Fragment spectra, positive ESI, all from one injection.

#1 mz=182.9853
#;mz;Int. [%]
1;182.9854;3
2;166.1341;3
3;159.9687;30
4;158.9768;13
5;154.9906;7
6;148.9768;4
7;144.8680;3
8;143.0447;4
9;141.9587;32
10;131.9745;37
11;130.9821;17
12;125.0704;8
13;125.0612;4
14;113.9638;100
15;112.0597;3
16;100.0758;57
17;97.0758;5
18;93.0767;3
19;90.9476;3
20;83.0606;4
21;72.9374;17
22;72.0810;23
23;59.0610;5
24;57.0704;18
Likely inorganic or metal-containing ion. Observed at 0.9 min.

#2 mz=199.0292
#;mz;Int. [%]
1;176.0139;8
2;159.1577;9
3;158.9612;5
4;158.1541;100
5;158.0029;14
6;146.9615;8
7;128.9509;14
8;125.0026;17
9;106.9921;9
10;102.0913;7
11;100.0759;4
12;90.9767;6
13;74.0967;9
Probably not a sample metabolite as such: iron adduct ion, FeC7H13NO2+. Observed at 1.0 min.

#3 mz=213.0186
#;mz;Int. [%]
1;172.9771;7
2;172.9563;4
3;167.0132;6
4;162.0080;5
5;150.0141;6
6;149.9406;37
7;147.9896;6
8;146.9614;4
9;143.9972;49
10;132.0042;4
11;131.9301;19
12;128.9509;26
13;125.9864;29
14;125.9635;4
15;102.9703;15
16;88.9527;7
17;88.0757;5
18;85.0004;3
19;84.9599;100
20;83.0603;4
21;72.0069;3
Likely inorganic or metal-containing ion. Observed at 1.0 min.

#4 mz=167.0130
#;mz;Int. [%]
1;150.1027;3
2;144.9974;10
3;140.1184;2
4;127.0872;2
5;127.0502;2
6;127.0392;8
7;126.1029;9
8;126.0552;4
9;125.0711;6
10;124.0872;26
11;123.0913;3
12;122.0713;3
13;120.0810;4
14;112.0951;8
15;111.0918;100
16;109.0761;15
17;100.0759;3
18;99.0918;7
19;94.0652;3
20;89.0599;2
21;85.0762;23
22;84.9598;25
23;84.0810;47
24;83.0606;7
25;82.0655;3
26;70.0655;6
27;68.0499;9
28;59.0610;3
Unassigned. Observed at 1.0 min.

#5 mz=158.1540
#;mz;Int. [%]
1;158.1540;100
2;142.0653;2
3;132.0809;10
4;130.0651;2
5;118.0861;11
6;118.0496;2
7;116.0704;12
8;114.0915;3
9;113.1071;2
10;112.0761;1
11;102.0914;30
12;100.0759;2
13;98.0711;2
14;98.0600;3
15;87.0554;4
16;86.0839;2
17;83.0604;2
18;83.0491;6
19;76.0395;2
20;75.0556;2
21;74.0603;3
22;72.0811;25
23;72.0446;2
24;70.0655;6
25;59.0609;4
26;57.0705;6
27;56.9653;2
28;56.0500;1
C9H20NO+; most likely C9H19NO as [M+H]+. No structure assigned. Observed at 0.9 min.
Assigned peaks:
- 56.0500 = C3H6N+ loss of C6H14O
- 57.0705 = C4H9+ loss of C5H11NO
- 70.0655 = C4H8N+ loss of C5H12O
- 72.0446 = C3H6NO+ loss of C6H14
- 72.0811 = C4H10N+ loss of C5H10O
- 74.0603 = C3H8NO+ loss of C6H12
- 83.0491 = C5H7O+ loss of C4H13N
- 100.0759 = C5H10NO+ loss of C4H10
- 102.0914 = C5H12NO+ loss of C4H8
- 114.0915 = C6H12NO+ loss of C3H8
- 158.1540 = C9H20NO+ precursor

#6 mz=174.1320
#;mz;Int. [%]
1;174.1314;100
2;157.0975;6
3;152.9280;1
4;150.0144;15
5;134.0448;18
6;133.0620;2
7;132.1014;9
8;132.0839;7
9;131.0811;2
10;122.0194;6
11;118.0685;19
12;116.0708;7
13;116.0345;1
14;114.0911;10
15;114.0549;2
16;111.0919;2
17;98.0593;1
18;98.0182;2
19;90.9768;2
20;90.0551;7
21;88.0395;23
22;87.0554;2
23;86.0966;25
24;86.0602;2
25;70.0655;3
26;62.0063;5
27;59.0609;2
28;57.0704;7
Ion formula probably C9H20NS+. A better scan would help confirm this. Observed at 0.9 min.

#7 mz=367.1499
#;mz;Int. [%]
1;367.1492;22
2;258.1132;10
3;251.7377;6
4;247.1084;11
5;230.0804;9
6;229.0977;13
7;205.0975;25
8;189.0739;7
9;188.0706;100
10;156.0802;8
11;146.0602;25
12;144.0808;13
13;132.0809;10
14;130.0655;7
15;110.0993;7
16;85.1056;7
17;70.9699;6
[M+H]+ of C17H22N2O7; a weak lead is 1-beta-D-Glucopyranosyl-L-tryptophan, NC(Cc1cn(C2OC(CO)C(O)C(O)C2O)c2ccccc12)C(=O)O or something close to it. Observed at 1.0 min.
Assigned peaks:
- 130.0655 = C9H8N+
- 132.0809 = C9H10N+
- 144.0808 = C10H10N+
- 146.0602 = C9H8NO+
- 156.0802 = C11H10N+
- 188.0706 = C11H10NO2+ loss of C6H13NO5
- 205.0975 = C11H13N2O2+ loss of C6H10O5
- 229.0977 = C13H13N2O2+ loss of C4H10O5
- 230.0804 = C13H12NO3+ loss of C4H11NO4
- 247.1084 = C13H15N2O3+ loss of C4H8O4
- 258.1132 = C15H16NO3+ loss of C2H7NO4
- 367.1492 = C17H23N2O7+ precursor
Structure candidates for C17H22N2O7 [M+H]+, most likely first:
- Tryptophan 2-C-mannoside, NC(Cc1c(C2OC(CO)C(O)C(O)C2O)[nH]c2ccccc12)C(=O)O, p=11%
- 1-beta-D-Glucopyranosyl-L-tryptophan, NC(Cc1cn(C2OC(CO)C(O)C(O)C2O)c2ccccc12)C(=O)O, p=6%
- other, p=83%

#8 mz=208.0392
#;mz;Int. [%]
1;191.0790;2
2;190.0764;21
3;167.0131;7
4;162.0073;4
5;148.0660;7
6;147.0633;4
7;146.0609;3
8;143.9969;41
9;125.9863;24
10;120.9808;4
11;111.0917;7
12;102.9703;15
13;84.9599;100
Probably not a sample metabolite as such: calcium adduct ion, CaC7H10N3O2+. A better scan would help confirm this. Observed at 0.9 min.

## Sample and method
Species: Rattus norvegicus
Mass spectrometer: Q Exactive
Preparation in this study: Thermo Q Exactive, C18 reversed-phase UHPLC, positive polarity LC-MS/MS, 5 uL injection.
Sample: method: C18 RP-UHPLC, Q Exactive, positive mode; material: plasma
